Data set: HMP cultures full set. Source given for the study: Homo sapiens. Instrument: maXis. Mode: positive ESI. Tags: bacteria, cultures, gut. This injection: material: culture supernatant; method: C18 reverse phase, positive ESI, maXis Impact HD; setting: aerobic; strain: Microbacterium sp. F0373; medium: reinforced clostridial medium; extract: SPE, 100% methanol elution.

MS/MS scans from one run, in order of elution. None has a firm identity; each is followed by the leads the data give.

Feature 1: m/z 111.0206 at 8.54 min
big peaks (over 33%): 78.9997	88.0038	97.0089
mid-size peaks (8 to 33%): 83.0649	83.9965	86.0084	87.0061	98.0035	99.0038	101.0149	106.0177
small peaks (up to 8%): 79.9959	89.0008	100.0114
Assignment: Ion formula probably C2H8O3P+. This scan alone may not settle the call. Much of the strong signal is not assigned to this ion.

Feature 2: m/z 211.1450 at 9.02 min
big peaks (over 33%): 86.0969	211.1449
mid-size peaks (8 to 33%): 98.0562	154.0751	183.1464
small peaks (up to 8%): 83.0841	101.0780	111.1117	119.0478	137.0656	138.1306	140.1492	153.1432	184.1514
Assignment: C11H19N2O2+; most likely C11H18N2O2 as [M+H]+. No structure assigned.

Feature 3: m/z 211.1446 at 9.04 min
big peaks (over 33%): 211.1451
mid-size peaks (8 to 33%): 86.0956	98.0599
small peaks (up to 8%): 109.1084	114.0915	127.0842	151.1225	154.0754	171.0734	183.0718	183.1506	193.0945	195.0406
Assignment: C11H19N2O2+; most likely C11H18N2O2 as [M+H]+. No structure assigned. Likely class: Carboxylic acids and derivatives.
Possible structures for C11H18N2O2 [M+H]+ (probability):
Cyclo(proline-leucine), CC(C)CC1NC(=O)C2CCCN2C1=O, p=0.23
CCCCC1NC(=O)C2CCCN2C1=O, p=0.07
something else, p=0.70
Peak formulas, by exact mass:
86.0956: C5H12N+
98.0599: C5H8NO+
114.0915: C6H12NO+
151.1225: C9H15N2+
183.1506: C10H19N2O+
211.1451: C11H19N2O2+ precursor

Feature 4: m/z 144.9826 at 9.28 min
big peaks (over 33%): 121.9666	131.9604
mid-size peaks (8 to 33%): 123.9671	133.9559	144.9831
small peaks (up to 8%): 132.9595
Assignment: Likely inorganic or metal-containing ion.

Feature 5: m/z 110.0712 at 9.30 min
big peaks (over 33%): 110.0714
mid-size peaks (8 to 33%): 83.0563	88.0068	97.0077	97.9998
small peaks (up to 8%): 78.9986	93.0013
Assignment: Ion formula C5H8N3+; adduct and structure open. This scan alone may not settle the call.

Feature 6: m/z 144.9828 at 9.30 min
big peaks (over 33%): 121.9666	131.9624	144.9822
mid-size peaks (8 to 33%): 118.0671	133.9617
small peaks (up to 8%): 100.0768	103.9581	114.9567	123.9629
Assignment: Likely inorganic or metal-containing ion.

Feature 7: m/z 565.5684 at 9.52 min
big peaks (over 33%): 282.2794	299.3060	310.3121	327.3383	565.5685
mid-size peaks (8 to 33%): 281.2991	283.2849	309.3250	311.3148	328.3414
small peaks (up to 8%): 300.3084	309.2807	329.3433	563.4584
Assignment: [M+H]+ of C36H72N2O2; probably N-[2-(hexadecanoylamino)ethyl]octadecanamide, CCCCCCCCCCCCCCCCCC(=O)NCCNC(=O)CCCCCCCCCCCCCCC or a near isomer.
Possible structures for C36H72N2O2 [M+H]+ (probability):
N-[2-(hexadecanoylamino)ethyl]octadecanamide, CCCCCCCCCCCCCCCCCC(=O)NCCNC(=O)CCCCCCCCCCCCCCC, p=0.72
something else, p=0.28
Peak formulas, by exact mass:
282.2794: C18H36NO+
299.3060: C18H39N2O+
309.3250: C20H41N2+
310.3121: C20H40NO+
327.3383: C20H43N2O+
565.5685: C36H73N2O2+ precursor

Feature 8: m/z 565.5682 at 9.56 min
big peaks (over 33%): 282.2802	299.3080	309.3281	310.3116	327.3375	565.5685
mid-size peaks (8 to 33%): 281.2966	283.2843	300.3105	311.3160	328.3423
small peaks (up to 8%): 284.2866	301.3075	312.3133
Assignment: [M+H]+ of C36H72N2O2; probably N-[2-(hexadecanoylamino)ethyl]octadecanamide, CCCCCCCCCCCCCCCCCC(=O)NCCNC(=O)CCCCCCCCCCCCCCC or a near isomer.
Possible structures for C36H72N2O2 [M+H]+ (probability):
N-[2-(hexadecanoylamino)ethyl]octadecanamide, CCCCCCCCCCCCCCCCCC(=O)NCCNC(=O)CCCCCCCCCCCCCCC, p=0.73
something else, p=0.27
Peak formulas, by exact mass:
281.2966: C18H37N2+
282.2802: C18H36NO+
299.3080: C18H39N2O+
309.3281: C20H41N2+
310.3116: C20H40NO+
327.3375: C20H43N2O+
565.5685: C36H73N2O2+ precursor

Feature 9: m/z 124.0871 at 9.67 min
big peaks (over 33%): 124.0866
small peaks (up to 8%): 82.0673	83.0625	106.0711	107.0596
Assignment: Ion formula C6H10N3+; adduct and structure open. This scan alone may not settle the call.

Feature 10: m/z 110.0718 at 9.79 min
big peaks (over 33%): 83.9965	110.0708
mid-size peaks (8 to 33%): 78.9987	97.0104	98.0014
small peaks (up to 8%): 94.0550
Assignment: Ion formula probably C5H8N3+.

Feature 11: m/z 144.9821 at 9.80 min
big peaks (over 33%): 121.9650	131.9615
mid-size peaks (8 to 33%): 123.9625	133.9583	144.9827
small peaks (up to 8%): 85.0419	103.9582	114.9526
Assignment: Likely inorganic or metal-containing ion.

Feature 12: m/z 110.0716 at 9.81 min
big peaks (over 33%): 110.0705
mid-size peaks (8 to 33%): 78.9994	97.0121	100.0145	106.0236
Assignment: Ion formula C5H8N3+; adduct and structure open. This scan alone may not settle the call.

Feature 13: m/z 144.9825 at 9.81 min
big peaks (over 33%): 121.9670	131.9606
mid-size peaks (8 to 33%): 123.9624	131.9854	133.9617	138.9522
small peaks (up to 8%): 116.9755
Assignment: Likely inorganic or metal-containing ion.

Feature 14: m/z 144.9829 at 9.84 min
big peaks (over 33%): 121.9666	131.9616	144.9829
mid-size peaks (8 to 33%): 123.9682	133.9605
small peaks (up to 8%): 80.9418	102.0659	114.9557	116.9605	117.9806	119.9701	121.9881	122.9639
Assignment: Likely inorganic or metal-containing ion.

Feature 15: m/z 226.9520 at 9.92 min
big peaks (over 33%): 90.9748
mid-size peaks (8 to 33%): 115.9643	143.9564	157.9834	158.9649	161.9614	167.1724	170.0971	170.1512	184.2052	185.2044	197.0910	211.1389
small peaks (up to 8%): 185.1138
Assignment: Probably not a sample metabolite as such: salt cluster ion, C3H3O6Na4+.

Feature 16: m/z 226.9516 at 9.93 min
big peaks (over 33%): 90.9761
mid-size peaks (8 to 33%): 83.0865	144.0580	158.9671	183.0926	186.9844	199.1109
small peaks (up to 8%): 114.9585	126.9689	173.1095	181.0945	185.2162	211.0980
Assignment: Probably not a sample metabolite as such: salt cluster ion, C3H3O6Na4+. This scan alone may not settle the call.

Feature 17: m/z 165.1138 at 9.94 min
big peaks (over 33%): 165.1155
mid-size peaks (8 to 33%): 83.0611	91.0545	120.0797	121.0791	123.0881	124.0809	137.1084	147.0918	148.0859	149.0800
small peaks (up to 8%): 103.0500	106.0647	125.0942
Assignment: Possibly a dimer of the ion at 83.0611. Low-mass fragments fit 137.1084 C8H13N2+, 91.0545 C7H7+, 83.0611 C4H7N2+.

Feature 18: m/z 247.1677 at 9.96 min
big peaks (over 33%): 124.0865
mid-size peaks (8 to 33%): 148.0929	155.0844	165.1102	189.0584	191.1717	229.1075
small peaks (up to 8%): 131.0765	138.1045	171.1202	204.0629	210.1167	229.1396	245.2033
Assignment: Ion formula probably C12H19N6+. This scan alone may not settle the call.
Peak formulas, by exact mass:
124.0865: C6H10N3+

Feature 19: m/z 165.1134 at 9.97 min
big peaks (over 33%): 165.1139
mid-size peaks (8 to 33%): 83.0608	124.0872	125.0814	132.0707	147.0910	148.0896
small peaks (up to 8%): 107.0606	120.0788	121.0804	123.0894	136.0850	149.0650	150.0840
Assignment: Ion formula C8H13N4+; adduct and structure open. This scan alone may not settle the call.

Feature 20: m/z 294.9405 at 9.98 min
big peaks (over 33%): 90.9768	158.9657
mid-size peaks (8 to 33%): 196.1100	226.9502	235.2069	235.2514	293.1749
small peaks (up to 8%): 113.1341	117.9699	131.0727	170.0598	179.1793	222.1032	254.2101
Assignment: Likely inorganic or metal-containing ion. This scan alone may not settle the call.
